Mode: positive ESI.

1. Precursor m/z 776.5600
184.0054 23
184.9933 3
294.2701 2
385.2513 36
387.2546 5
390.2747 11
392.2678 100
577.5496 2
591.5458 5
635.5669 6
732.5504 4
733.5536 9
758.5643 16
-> Ion formula probably C45H79NO7P+. A better scan would help confirm this. It comes off at 50.2 min.
Annotated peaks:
- 390.2747 C20H41NO4P+
- 733.5536 C44H78O6P+

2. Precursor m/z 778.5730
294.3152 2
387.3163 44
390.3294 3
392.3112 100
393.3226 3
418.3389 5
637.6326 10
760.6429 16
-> Ion formula C45H81NO7P+; adduct and structure open. A better scan would help confirm this. It comes off at 50.2 min.

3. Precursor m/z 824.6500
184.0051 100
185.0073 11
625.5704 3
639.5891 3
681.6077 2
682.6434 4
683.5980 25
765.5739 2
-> Ion formula probably C48H91NO7P+. A better scan would help confirm this. Much of the strong signal is not assigned to this ion. It comes off at 50.5 min.

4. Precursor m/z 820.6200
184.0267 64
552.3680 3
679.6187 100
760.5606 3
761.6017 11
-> Ion formula probably C48H87NO7P+. It comes off at 50.5 min.

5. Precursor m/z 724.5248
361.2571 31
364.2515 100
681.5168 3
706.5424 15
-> Ion formula C41H75NO7P+; adduct and structure open. A better scan would help confirm this. It comes off at 50.6 min.

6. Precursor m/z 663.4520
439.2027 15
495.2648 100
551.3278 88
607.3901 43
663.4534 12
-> [M+H]+ of C42H63O4P; probably Tris(2,4-di-tert-butylphenyl)phosphate, CC(C)(C)c1ccc(OP(=O)(Oc2ccc(C(C)(C)C)cc2C(C)(C)C)Oc2ccc(C(C)(C)C)cc2C(C)(C)C)c(C(C)(C)C)c1 or a near isomer. It comes off at 51.0 min.
Annotated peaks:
- 439.2027 C26H32O4P+
- 495.2648 C30H40O4P+
- 551.3278 C34H48O4P+
- 607.3901 C38H56O4P+
- 663.4534 C42H64O4P+ precursor
Candidates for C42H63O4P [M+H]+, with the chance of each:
- Tris(2,4-di-tert-butylphenyl)phosphate, CC(C)(C)c1ccc(OP(=O)(Oc2ccc(C(C)(C)C)cc2C(C)(C)C)Oc2ccc(C(C)(C)C)cc2C(C)(C)C)c(C(C)(C)C)c1: 40%
- tris(3,5-ditert-butylphenyl) phosphate, CC(C)(C)c1cc(OP(=O)(Oc2cc(C(C)(C)C)cc(C(C)(C)C)c2)Oc2cc(C(C)(C)C)cc(C(C)(C)C)c2)cc(C(C)(C)C)c1: 4%
- not listed: 56%

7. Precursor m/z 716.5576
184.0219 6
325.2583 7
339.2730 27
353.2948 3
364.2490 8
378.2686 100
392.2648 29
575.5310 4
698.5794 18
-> Ion formula C40H79NO7P+; adduct and structure open. A better scan would help confirm this. It comes off at 51.0 min.
Annotated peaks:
- 364.2490 C21H34NO4+

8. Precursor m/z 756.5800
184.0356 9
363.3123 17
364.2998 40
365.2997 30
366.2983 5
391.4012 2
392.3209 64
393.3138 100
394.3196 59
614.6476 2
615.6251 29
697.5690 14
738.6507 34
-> Ion formula probably C43H81NO7P+. What was isolated is the M+2 isotope of that ion. It comes off at 51.1 min.

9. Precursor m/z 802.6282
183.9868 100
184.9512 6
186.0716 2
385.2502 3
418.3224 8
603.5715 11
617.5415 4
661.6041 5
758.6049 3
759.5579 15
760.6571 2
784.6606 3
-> Ion formula probably C45H89NO8P+. It comes off at 51.1 min.

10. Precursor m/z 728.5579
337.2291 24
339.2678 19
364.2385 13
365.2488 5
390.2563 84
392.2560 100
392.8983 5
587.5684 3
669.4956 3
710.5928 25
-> Ion formula probably C41H79NO7P+. It comes off at 51.2 min.
Annotated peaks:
- 339.2678 C24H35O+
- 365.2488 C25H33O2+

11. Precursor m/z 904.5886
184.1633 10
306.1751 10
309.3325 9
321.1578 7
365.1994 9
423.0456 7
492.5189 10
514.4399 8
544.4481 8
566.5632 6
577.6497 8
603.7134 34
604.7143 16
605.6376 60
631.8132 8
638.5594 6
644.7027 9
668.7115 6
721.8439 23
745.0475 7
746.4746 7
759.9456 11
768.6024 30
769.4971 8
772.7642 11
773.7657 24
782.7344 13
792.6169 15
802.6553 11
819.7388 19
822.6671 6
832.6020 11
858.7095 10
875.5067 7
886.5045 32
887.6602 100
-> Ion formula probably C47H87NO13P+. Much of the strong signal is not assigned to this ion. It comes off at 51.2 min.

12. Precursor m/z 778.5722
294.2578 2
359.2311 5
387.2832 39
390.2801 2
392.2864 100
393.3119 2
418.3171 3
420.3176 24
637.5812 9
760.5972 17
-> Ion formula C45H81NO7P+; adduct and structure open. A better scan would help confirm this. It comes off at 51.2 min.

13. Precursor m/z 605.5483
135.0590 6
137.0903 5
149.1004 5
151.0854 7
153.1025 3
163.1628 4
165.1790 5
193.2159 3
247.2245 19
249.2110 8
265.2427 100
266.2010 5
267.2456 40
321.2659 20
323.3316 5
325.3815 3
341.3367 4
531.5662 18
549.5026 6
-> Ion formula C39H73O4+; adduct and structure open. A better scan would help confirm this. It comes off at 51.2 min.

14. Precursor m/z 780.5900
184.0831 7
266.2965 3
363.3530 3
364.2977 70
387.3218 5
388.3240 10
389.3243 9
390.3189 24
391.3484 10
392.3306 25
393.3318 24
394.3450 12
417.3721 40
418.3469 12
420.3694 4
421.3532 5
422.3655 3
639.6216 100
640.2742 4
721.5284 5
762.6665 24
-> Ion formula probably C45H83NO7P+. A better scan would help confirm this. It comes off at 51.3 min.

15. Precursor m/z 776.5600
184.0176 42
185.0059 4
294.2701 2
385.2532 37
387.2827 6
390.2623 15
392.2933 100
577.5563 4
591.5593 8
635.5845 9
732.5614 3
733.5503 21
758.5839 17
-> Ion formula probably C45H79NO7P+. A better scan would help confirm this. It comes off at 51.4 min.
Annotated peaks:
- 385.2532 C28H33O+
- 390.2623 C23H36NO4+
- 733.5503 C44H78O6P+

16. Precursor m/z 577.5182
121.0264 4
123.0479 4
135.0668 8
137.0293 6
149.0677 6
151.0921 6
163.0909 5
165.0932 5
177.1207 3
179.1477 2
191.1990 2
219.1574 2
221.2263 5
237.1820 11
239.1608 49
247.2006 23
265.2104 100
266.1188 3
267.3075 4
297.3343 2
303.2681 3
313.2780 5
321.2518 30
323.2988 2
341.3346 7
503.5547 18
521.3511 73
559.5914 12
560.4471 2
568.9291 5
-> Ion formula C37H69O4+; adduct and structure open. A better scan would help confirm this. Much of the strong signal is not assigned to this ion. It comes off at 51.4 min.

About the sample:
Organism or sample type: Homo sapiens
Instrument: LTQ Orbitrap Velos
Study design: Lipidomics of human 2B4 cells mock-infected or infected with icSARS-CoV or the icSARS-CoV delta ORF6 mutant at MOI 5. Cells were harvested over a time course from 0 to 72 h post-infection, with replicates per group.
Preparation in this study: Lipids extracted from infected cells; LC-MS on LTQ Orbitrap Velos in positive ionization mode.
Sample metadata: method: lipidomics, positive ionization, LTQ Orbitrap Velos; treatment: icSARS-CoV delta ORF6 mutant infection; dose: MOI 5; time: 12 h post-infection; strain: 2B4; material: cells
Study: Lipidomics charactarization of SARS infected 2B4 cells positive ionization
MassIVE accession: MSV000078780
